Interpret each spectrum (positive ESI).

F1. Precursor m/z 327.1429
vs, 50-100%: 149.058 [C9H9O2+] / 205.122 [C13H17O2+] / 223.132 [C13H19O3+]
s, 15-50%: 87.010 / 117.036 / 159.124 / 167.070 [C9H11O3+] / 177.127 [C12H17O+] / 241.089 / 309.087 / 327.140 [C16H23O7+ (precursor)]
m, 4-15%: 197.060 [C13H9O2+] / 207.099 [C12H15O3+] / 246.015
Assignment: Best ion formula, uncertain: C16H23O7+. This scan alone may not settle the call. Estimated probability 0.72. RT 1.8 min.

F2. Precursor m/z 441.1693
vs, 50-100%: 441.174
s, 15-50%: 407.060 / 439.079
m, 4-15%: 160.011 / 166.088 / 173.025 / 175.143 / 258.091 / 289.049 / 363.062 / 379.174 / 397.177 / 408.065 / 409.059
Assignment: Best ion formula, uncertain: C19H30NaO10+. This scan alone may not settle the call. RT 2.5 min.

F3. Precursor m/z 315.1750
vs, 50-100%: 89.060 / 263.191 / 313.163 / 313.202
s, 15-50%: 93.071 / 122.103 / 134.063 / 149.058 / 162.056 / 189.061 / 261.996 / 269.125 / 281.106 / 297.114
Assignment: By mass alone: 93.071 C7H9+, 89.060 C4H9O2+. RT 3.5 min.

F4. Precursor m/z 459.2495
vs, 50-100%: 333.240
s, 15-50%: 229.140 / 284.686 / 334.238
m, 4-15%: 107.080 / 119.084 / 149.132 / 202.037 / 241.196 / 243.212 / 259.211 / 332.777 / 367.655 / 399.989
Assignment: By mass alone: 149.132 C11H17+, 107.080 C3H11N2O2+. RT 5.6 min.

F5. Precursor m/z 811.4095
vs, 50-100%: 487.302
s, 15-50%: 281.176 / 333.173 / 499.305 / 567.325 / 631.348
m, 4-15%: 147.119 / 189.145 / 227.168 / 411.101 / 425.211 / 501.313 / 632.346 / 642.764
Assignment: Precursor loses C6H12O6 to 631.348, C12H20O10 to 487.302. RT 6.0 min.

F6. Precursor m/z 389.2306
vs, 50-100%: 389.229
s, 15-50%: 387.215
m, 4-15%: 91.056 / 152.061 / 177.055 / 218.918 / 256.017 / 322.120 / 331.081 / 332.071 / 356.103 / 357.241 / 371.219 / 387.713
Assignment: Precursor loses H2O to 371.219. Ranked ion formulas (unconfirmed): C23H33O5+ (score 0.36, explains 30%). RT 8.5 min.

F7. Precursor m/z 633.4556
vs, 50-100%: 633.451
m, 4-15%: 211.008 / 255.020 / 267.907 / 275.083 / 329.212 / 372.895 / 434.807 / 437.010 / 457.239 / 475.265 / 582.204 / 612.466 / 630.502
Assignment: Best ion formula, uncertain: C32H66NaO10+. Another ion of the same compound would help confirm this. RT 9.5 min.

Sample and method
Species: Citrus sinensis
Mass spectrometer: maXis 4G
Extract: ethanol (100%)
Material: leaf
Title: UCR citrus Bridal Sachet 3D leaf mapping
